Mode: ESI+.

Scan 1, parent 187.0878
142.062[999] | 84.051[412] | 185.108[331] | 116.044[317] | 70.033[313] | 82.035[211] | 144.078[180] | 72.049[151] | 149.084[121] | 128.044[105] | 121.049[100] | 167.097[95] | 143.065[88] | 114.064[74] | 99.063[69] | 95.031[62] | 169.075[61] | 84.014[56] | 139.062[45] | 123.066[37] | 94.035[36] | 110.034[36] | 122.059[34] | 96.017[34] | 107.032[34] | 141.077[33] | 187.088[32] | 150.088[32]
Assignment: Tentative composition C11H11N2O+. The call may need more than this one scan. Much of the strong signal is not assigned to this ion. Retention time: 22 s.

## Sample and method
Species: Clitocybe odora
Mass spectrometer: impact HD
Material: mushroom fruiting body tissue
Extract: methanol
Setting: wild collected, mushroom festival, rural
Data set: Mount Pisgah Mushrooms 2019 Samples
